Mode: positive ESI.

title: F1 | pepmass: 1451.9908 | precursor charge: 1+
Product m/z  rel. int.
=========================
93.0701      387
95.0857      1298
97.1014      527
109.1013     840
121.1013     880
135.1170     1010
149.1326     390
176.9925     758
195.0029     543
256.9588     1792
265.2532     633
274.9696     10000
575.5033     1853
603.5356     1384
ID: Likely formula C79H146O17P2 ([M+Na]+, ion C79H146NaO17P2+). (p = 0.77). tR 67.3 min.
Annotated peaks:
  95.0857: C7H11+
  97.1014: C7H13+
  109.1013: C8H13+
  121.1013: C9H13+
  135.1170: C10H15+
  176.9925: C3H7NaO5P+
  195.0029: C3H9NaO6P+
  256.9588: C3H8NaO8P2+
  265.2532: C18H33O+
  274.9696: C3H10NaO9P2+

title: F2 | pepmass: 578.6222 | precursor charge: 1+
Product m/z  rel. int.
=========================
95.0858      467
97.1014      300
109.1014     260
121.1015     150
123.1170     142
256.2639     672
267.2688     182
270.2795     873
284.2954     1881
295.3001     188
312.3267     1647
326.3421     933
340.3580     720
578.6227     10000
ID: Likely formula C39H79NO ([M+H]+, ion C39H80NO+). (p = 0.90). tR 67.7 min.
Chance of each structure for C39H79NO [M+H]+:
  0.09 nonatriacontanamide, CCCCCCCCCCCCCCCCCCCCCCCCCCCCCCCCCCCCCCC(N)=O
  0.06 N-octadecylhenicosanamide, CCCCCCCCCCCCCCCCCCCCC(=O)NCCCCCCCCCCCCCCCCCC
  0.04 CCCCCCCCCCCCCCCCCCCCCC(=O)NCCCCCCCCCCCCCCCCC (in silico)
  0.04 CCCCCCCCCCCCCCCCCCCNC(=O)CCCCCCCCCCCCCCCCCCC (in silico)
  0.77 other
Annotated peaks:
  95.0858: C7H11+
  97.1014: C7H13+
  109.1014: C8H13+
  121.1015: C9H13+
  123.1170: C9H15+
  256.2639: C16H34NO+
  267.2688: C18H35O+
  270.2795: C17H36NO+
  284.2954: C18H38NO+
  295.3001: C20H39O+
  312.3267: C20H42NO+
  326.3421: C21H44NO+
  340.3580: C22H46NO+
  578.6227: precursor

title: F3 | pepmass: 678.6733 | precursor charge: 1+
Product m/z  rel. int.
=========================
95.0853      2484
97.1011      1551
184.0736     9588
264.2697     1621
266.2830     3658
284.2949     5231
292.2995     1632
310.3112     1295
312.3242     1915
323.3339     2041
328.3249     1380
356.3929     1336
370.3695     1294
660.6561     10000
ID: By mass alone: 97.1011 C7H13+, 95.0853 C7H11+. Formula: undetermined. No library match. tR 67.3 min.

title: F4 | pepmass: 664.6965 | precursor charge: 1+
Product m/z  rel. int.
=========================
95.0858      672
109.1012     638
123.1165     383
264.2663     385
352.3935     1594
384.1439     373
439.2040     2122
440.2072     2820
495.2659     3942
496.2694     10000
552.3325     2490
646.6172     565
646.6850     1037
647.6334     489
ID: Mass differences fit H2O to 646.6850. By mass alone: 109.1012 C8H13+, 95.0858 C7H11+. Formula: undetermined. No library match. tR 68.1 min.

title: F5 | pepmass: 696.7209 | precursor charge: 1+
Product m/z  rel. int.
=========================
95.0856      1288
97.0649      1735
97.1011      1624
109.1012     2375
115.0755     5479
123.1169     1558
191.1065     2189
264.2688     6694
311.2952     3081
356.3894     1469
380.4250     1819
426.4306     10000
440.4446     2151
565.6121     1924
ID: By mass alone: 123.1169 C9H15+, 115.0755 C6H11O2+, 109.1012 C8H13+, 97.1011 C7H13+, 97.0649 C6H9O+, 95.0856 C7H11+. Formula candidates: C45H94NO3+ 0.40. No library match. tR 68.5 min.

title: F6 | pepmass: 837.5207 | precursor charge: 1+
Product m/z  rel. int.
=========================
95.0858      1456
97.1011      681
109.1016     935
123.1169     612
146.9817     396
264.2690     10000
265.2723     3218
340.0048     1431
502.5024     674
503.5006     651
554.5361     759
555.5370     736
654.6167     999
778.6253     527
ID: By mass alone: 123.1169 C9H15+, 109.1016 C8H13+, 97.1011 C7H13+, 95.0858 C7H11+. Formula: undetermined. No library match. tR 68.6 min.

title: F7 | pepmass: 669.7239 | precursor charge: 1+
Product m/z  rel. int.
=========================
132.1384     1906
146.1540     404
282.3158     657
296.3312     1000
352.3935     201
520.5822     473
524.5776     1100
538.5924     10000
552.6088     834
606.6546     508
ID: Likely inorganic or metal-containing ion. A better scan would help confirm this. (p = 0.78). tR 68.0 min.

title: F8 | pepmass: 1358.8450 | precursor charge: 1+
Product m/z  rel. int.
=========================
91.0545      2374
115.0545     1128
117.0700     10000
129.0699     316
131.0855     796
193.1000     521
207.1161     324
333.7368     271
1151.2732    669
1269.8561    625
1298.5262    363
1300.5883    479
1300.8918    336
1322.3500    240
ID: By mass alone: 131.0855 C10H11+, 117.0700 C9H9+, 115.0545 C9H7+, 91.0545 C7H7+. Formula: undetermined. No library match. tR 67.9 min.

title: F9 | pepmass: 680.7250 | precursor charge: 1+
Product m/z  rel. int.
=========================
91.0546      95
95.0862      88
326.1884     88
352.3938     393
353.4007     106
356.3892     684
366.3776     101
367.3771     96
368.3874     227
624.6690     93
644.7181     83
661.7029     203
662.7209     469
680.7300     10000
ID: By mass alone: 95.0862 C7H11+, 91.0546 C7H7+. Formula: undetermined. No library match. tR 68.7 min.

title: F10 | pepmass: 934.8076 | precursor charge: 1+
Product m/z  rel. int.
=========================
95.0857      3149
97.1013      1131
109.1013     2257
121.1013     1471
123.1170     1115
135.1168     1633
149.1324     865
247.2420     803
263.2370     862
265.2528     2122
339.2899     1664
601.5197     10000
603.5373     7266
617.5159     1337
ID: Best ion formula, uncertain: C57H108NO8+. tR 66.9 min.
Annotated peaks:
  95.0857: C7H11+
  97.1013: C7H13+
  109.1013: C8H13+
  121.1013: C9H13+
  123.1170: C9H15+
  135.1168: C10H15+
  149.1324: C11H17+
  247.2420: C18H31+
  263.2370: C18H31O+
  265.2528: C18H33O+
  339.2899: C21H39O3+
  601.5197: C39H69O4+
  603.5373: C39H71O4+
  617.5159: C39H69O5+

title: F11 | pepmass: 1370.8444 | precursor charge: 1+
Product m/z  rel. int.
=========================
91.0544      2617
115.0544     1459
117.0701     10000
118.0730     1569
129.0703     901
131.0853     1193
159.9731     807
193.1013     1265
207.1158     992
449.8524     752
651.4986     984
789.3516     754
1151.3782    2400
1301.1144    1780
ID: By mass alone: 131.0853 C10H11+, 129.0703 C10H9+, 117.0701 C9H9+, 115.0544 C9H7+, 91.0544 C7H7+. Formula: undetermined. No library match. tR 68.5 min.

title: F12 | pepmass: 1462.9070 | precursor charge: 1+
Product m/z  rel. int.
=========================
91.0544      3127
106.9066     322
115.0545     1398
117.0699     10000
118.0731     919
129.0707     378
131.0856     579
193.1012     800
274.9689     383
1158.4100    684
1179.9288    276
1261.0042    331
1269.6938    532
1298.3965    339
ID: By mass alone: 131.0856 C10H11+, 117.0699 C9H9+, 115.0545 C9H7+, 91.0544 C7H7+. Formula: undetermined. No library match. tR 68.5 min.

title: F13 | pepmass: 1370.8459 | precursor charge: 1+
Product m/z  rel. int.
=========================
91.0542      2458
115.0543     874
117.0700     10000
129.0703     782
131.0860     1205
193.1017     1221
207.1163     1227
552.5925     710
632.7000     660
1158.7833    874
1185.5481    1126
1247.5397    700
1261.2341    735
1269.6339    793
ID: By mass alone: 131.0860 C10H11+, 129.0703 C10H9+, 117.0700 C9H9+, 115.0543 C9H7+, 91.0542 C7H7+. Formula: undetermined. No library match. tR 68.5 min.

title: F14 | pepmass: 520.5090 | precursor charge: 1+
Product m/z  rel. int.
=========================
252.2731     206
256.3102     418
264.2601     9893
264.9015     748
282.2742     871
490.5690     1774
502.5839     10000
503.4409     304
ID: Ion formula C34H66NO2+; adduct and structure open. A better scan would help confirm this. Much of the strong signal is not assigned to this ion. tR 68.4 min.

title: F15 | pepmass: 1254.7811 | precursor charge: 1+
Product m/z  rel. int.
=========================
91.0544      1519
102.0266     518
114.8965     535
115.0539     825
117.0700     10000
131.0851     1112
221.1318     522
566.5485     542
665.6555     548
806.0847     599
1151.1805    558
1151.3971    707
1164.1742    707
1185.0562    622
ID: By mass alone: 131.0851 C10H11+, 117.0700 C9H9+, 115.0539 C9H7+, 91.0544 C7H7+. Formula: undetermined. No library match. tR 67.2 min.

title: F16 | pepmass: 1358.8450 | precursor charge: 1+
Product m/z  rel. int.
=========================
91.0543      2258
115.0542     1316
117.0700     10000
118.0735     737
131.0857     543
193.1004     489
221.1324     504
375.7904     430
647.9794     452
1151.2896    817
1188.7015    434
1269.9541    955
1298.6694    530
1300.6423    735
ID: By mass alone: 131.0857 C10H11+, 117.0700 C9H9+, 115.0542 C9H7+, 91.0543 C7H7+. Formula: undetermined. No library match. tR 67.9 min.

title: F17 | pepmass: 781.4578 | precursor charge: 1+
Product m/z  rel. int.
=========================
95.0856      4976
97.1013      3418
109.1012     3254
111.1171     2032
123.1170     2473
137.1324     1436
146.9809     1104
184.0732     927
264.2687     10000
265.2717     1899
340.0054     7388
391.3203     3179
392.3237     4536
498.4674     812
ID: By mass alone: 137.1324 C10H17+, 123.1170 C9H15+, 111.1171 C8H15+, 109.1012 C8H13+, 97.1013 C7H13+, 95.0856 C7H11+. Formula: undetermined. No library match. tR 67.1 min.

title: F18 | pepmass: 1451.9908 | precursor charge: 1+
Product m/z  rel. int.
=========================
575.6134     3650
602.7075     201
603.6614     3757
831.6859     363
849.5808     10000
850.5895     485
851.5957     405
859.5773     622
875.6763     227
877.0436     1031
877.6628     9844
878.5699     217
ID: Best ion formula, uncertain: C79H146NaO17P2+. A better scan would help confirm this. Much of the strong signal is not assigned to this ion. tR 67.3 min.

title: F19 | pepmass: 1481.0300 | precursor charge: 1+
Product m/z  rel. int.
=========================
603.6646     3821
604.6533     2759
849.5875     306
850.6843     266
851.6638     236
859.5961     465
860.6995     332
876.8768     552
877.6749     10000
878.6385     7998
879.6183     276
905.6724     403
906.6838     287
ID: Best ion formula, uncertain: C81H150NaO17P2+. What was isolated is the M+1 isotope of that ion. tR 67.9 min.

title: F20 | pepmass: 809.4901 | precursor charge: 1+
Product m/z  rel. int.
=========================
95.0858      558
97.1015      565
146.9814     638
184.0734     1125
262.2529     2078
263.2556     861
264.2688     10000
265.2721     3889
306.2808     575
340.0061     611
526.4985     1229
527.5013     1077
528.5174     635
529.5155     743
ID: By mass alone: 97.1015 C7H13+, 95.0858 C7H11+. Formula: undetermined. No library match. tR 67.4 min.

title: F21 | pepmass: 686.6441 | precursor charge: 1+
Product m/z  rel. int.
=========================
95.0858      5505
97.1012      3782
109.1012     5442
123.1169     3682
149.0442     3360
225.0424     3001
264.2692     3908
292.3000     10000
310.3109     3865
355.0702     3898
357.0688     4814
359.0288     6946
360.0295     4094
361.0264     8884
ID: Likely the lipid Cer 45:4;O2 (C45H83NO3, [M+H]+). tR 66.9 min.

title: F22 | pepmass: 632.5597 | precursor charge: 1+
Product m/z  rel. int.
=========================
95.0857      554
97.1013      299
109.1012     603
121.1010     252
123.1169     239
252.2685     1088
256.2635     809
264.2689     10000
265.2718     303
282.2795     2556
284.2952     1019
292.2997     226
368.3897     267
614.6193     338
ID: Likely the lipid Cer 40:4;O3 (C40H73NO4, [M+H]+). (p = 0.77). tR 66.8 min.
Annotated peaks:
  95.0857: C7H11+
  109.1012: C8H13+
  252.2685: C17H34N+
  256.2635: C16H34NO+
  264.2689: C18H34N+
  282.2795: C18H36NO+
  284.2952: C18H38NO+

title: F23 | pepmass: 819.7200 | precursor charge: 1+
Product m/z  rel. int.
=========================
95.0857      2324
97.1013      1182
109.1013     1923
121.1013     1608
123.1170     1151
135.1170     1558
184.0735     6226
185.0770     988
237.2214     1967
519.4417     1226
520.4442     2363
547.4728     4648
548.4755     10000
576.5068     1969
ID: By mass alone: 135.1170 C10H15+, 123.1170 C9H15+, 121.1013 C9H13+, 109.1013 C8H13+, 97.1013 C7H13+, 95.0857 C7H11+. Formula: undetermined. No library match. tR 68.8 min.

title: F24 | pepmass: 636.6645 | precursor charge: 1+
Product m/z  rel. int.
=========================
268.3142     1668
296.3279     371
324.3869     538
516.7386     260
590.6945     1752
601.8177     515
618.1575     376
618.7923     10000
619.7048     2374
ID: Ion formula C42H86NO2+; adduct and structure open. A better scan would help confirm this. tR 67.2 min.

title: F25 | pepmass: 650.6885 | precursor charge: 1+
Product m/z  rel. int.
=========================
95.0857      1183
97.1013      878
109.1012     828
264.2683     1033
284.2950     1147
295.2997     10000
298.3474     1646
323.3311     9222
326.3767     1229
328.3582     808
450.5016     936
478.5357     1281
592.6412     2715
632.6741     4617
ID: By mass alone: 109.1012 C8H13+, 97.1013 C7H13+, 95.0857 C7H11+. Formula: undetermined. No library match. tR 68.5 min.

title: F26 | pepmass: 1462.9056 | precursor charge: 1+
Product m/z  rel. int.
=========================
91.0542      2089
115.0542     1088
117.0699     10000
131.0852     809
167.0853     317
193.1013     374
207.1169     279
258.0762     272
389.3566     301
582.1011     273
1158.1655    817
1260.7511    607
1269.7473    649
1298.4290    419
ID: By mass alone: 131.0852 C10H11+, 117.0699 C9H9+, 115.0542 C9H7+, 91.0542 C7H7+. Formula: undetermined. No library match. tR 68.5 min.

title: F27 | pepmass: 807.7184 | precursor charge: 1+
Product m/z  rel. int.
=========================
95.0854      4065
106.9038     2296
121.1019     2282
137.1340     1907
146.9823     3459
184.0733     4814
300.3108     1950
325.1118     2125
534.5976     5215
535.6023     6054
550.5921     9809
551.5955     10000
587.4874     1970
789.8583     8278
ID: By mass alone: 121.1019 C9H13+, 95.0854 C7H11+. Formula: undetermined. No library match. tR 68.7 min.

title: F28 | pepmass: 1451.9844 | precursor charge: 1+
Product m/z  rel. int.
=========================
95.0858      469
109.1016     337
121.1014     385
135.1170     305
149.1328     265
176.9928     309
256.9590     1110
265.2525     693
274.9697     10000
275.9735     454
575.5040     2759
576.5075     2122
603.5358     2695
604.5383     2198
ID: Likely formula C79H146O17P2 ([M+Na]+, ion C79H146NaO17P2+). (p = 0.77). tR 67.3 min.
Annotated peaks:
  95.0858: C7H11+
  256.9590: C3H8NaO8P2+
  265.2525: C18H33O+
  274.9697: C3H10NaO9P2+

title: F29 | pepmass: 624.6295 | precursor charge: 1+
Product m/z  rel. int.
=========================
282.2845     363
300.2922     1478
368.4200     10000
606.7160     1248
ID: Ion formula C40H82NO3+; adduct and structure open. A better scan would help confirm this. tR 67.3 min.

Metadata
Sample origin: Homo sapiens
Instrument: LTQ Orbitrap Velos
Preparation in this study: MPLEx chloroform/methanol extraction of cells; lipid (organic) phase dried and analysed by reversed-phase LC-MS/MS on LTQ Orbitrap Velos, positive mode, HSS T3 column.
Material: primary human airway epithelial cells
Extract: MPLEx chloroform/methanol, lipid phase
Treatment: mock infection
Time: 36 h
Method: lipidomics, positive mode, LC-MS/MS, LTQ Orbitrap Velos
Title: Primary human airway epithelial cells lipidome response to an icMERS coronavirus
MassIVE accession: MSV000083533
